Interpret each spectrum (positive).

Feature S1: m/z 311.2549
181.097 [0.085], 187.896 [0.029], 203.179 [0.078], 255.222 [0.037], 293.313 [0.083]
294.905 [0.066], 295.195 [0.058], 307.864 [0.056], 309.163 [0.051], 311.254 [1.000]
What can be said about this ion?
Composition C17H36NaO3+; not identified further. Another ion of the same compound would help confirm this. Observed at 437 s.

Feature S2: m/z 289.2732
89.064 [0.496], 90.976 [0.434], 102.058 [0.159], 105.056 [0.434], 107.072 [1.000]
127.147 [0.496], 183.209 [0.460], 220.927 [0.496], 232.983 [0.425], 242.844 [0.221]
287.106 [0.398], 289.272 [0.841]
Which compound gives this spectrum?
Composition C17H37O3+; not identified further. A better scan would help confirm this. Some main peaks are unassigned, so the spectrum may be mixed. Observed at 437 s.

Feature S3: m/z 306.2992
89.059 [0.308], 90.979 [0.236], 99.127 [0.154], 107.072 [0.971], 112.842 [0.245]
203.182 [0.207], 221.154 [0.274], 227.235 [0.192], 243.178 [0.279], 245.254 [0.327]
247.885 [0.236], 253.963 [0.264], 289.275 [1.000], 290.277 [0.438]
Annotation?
Tentative composition C17H40NO3+. Another ion of the same compound would help confirm this. Observed at 437 s.

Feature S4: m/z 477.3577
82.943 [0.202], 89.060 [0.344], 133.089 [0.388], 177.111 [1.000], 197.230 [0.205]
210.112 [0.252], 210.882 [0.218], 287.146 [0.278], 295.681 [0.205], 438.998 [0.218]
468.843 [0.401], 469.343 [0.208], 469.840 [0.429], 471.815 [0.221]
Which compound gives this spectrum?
Tentative composition C29H49O5+. A better scan would help confirm this. Some main peaks are unassigned, so the spectrum may be mixed. Observed at 442 s.

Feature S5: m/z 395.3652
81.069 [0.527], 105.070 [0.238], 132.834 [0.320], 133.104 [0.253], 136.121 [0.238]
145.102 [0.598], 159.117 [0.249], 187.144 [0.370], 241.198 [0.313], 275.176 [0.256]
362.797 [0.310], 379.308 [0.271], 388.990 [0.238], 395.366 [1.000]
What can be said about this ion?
Tentative composition C29H47+. A better scan would help confirm this. Some main peaks are unassigned, so the spectrum may be mixed. Observed at 442 s.

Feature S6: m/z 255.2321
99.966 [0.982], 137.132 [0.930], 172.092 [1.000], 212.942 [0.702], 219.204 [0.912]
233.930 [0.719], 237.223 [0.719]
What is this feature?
Tentative composition C16H31O2+. Observed at 444 s.

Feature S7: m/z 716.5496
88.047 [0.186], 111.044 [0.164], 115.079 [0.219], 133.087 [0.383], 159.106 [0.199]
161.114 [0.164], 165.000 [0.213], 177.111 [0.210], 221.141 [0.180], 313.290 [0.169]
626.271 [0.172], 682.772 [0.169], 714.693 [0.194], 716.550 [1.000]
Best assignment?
Tentative composition C36H78NO12+. A better scan would help confirm this. Observed at 445 s.

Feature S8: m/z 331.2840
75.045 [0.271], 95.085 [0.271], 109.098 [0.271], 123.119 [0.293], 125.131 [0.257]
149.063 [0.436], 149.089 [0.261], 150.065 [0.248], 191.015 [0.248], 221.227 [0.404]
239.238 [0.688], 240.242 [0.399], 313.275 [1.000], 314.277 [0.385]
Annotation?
Ion C19H39O4+, likely [M+H]+ of C19H38O4; structure open. Observed at 446 s.

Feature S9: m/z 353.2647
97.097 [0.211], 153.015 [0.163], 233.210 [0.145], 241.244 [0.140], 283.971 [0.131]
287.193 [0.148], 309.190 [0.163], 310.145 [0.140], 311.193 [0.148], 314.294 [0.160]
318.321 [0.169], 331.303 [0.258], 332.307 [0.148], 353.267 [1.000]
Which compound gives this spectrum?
Composition C19H38NaO4+; not identified further. Another ion of the same compound would help confirm this. Some main peaks are unassigned, so the spectrum may be mixed. Observed at 447 s.

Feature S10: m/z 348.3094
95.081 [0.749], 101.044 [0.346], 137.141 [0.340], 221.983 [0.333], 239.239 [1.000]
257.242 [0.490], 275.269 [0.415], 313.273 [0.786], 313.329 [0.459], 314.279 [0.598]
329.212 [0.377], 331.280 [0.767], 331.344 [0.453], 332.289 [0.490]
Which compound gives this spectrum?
Tentative composition C19H42NO4+. Some main peaks are unassigned, so the spectrum may be mixed. Observed at 447 s.

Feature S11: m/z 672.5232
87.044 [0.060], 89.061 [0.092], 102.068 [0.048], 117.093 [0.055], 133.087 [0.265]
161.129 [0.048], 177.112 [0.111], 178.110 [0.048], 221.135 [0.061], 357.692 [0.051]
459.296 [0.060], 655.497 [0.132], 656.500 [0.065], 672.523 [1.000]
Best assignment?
Tentative composition C34H74NO11+. Observed at 448 s.

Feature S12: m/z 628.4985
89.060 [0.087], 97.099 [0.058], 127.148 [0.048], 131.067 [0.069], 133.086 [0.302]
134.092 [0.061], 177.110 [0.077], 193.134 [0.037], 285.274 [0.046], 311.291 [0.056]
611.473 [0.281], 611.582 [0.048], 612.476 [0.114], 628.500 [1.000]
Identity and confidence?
Tentative composition C32H70NO10+. A better scan would help confirm this. Observed at 449 s.

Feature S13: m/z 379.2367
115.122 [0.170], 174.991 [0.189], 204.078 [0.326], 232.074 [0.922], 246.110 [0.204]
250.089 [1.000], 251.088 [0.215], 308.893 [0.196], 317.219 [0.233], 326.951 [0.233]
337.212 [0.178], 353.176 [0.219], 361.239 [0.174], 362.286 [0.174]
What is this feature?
Composition C24H31N2O2+; not identified further. Some main peaks are unassigned, so the spectrum may be mixed. Observed at 452 s.

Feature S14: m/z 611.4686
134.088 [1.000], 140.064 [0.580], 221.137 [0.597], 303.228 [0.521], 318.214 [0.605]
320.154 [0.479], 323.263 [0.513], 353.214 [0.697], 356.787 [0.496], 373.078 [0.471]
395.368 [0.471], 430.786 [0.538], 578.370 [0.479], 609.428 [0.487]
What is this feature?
Tentative composition C32H67O10+. A better scan would help confirm this. Some main peaks are unassigned, so the spectrum may be mixed. Observed at 453 s.

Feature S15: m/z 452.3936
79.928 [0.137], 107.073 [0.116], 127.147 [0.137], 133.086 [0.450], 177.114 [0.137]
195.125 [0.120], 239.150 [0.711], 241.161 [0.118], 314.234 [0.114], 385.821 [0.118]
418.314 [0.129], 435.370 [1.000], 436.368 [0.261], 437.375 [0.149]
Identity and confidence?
Tentative composition C24H54NO6+. Observed at 454 s.
Ranked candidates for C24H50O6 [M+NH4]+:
  CCCCCCCCCCCCCCOCCOCCOCCOCCOCCO 0.44
  not listed 0.56
Assigned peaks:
  m/z 127.147 C9H19+
  m/z 239.150 C10H23O6+
  m/z 435.370 C24H51O6+ (NH3 lost)

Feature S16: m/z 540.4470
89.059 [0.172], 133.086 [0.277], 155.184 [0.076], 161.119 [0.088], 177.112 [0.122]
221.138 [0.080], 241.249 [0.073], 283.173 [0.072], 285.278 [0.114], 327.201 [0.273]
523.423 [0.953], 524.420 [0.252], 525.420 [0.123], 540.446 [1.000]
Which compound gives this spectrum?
Tentative composition C28H62NO8+. Another ion of the same compound would help confirm this. Observed at 455 s.
Assigned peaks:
  m/z 283.173 C12H27O7+
  m/z 285.278 C18H37O2+
  m/z 327.201 C14H31O8+
  m/z 523.423 C28H59O8+ (NH3 lost)
  m/z 524.420 C27H58NO8+ (CH4 lost)
  m/z 540.446 C28H62NO8+ (precursor)

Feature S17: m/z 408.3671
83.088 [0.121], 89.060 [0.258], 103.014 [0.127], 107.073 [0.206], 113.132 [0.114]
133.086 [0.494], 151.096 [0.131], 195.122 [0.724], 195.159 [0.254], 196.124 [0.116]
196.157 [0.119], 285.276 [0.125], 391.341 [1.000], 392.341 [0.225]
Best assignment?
Tentative composition C22H50NO5+. A better scan would help confirm this. Observed at 455 s.
Assigned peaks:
  m/z 113.132 C8H17+
  m/z 151.096 C6H15O4+
  m/z 195.122 C8H19O5+
  m/z 391.341 C22H47O5+ (NH3 lost)

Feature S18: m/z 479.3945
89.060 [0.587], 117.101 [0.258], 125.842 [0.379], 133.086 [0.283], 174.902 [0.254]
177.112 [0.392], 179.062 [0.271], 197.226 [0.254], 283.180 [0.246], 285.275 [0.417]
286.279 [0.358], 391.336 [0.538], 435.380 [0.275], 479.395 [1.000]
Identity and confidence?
Tentative composition C26H55O7+. Some main peaks are unassigned, so the spectrum may be mixed. Observed at 455 s.

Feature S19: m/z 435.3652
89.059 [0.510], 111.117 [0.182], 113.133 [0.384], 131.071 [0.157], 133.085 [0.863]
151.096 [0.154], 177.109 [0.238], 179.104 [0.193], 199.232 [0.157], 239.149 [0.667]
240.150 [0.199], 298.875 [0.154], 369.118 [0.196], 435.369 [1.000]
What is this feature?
Ion C24H51O6+, likely [M+H]+ of C24H50O6; structure open. Observed at 456 s.
Ranked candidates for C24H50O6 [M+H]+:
  CCCCCCCCCCCCCCOCCOCCOCCOCCOCCO 0.38
  CCCCCCCCOCCOCCOCCOCCOCCOCCCCCC 0.13
  CCCCCCCOCCOCCOCCOCCOCCOCCCCCCC 0.03
  not listed 0.46
Assigned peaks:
  m/z 111.117 C8H15+
  m/z 113.133 C8H17+
  m/z 131.071 C6H11O3+
  m/z 151.096 C6H15O4+
  m/z 239.149 C10H23O6+
  m/z 435.369 C24H51O6+ (precursor)

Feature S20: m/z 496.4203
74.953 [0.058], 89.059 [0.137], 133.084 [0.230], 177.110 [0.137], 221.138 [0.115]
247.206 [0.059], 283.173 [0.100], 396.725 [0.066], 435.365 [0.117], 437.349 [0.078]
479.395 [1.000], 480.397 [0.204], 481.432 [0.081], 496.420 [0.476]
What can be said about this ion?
Tentative composition C26H58NO7+. Observed at 456 s.
Ranked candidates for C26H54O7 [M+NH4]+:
  3,6,9,12,15,18-Hexaoxadotriacontan-1-ol, CCCCCCCCCCCCCCOCCOCCOCCOCCOCCOCCO 0.38
  not listed 0.62
Assigned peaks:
  m/z 247.206 C17H27O+
  m/z 283.173 C12H27O7+
  m/z 435.365 C24H51O6+ (C2H7NO lost)
  m/z 437.349 C23H49O7+ (C3H9N lost)
  m/z 479.395 C26H55O7+ (NH3 lost)
  m/z 496.420 C26H58NO7+ (precursor)

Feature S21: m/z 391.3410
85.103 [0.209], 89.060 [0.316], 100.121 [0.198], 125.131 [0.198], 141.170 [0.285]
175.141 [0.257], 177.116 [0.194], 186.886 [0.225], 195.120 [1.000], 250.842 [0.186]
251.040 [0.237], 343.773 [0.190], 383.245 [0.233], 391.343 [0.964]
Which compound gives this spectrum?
Tentative composition C22H47O5+. A better scan would help confirm this. Some main peaks are unassigned, so the spectrum may be mixed. Observed at 458 s.

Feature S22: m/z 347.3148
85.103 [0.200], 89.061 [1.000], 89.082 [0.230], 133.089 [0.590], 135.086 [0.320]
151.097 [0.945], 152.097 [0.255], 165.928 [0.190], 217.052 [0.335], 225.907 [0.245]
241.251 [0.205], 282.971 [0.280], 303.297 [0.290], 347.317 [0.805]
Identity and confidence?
Tentatively 2-[2-(2-tetradecoxyethoxy)ethoxy]ethanol, CCCCCCCCCCCCCCOCCOCCOCCO or a related isomer (C20H42O4, [M+H]+). Observed at 458 s.

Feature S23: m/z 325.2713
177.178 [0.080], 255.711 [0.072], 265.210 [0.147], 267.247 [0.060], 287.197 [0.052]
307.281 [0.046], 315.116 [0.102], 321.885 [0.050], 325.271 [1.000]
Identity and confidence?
Tentative composition C20H37O3+. A better scan would help confirm this. Observed at 459 s.

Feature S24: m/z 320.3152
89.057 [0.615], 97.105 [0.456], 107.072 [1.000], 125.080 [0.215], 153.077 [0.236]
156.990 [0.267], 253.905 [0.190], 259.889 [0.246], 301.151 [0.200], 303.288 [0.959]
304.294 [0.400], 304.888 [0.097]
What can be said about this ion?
Composition C18H42NO3+; not identified further. A better scan would help confirm this. Some main peaks are unassigned, so the spectrum may be mixed. Observed at 459 s.

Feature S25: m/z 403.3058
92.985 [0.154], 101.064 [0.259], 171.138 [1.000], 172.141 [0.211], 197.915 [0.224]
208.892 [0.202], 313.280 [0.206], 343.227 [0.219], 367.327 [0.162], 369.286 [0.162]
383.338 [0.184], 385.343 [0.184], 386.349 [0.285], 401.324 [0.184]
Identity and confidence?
Tentative composition C22H43O6+. Some main peaks are unassigned, so the spectrum may be mixed. Observed at 459 s.

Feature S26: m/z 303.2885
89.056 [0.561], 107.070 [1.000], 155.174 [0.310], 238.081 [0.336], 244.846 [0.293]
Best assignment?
Tentative composition C18H39O3+. Observed at 460 s.

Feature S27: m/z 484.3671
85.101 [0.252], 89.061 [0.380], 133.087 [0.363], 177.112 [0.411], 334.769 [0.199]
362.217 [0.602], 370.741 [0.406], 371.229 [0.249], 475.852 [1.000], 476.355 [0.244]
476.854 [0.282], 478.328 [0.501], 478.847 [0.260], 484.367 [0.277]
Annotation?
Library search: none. Formula: undetermined. Fragments with one fitting formula: 89.061 C4H9O2+, 85.101 C6H13+. Often a marker: 89.061 (polyethylene glycol unit); isomers are possible. Observed at 460 s.

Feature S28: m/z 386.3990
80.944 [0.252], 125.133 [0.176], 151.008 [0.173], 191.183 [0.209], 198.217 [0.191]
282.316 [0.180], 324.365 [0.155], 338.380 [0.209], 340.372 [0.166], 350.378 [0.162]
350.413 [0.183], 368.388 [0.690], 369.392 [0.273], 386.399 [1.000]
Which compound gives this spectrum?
Tentative composition C24H52NO2+. Observed at 463 s.

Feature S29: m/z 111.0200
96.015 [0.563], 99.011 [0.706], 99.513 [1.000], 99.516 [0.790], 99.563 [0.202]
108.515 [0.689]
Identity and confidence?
Tentative composition C2H8O3P+. A better scan would help confirm this. Some main peaks are unassigned, so the spectrum may be mixed. Observed at 465 s.

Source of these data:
Organism: Homo sapiens
Mass spectrometer: maXis
This injection: time: week 5.5; clinical group: healthy; method: C18 positive ESI, maXis Q-TOF; treatment: common beauty products applied; material: skin swab, Foot
Study: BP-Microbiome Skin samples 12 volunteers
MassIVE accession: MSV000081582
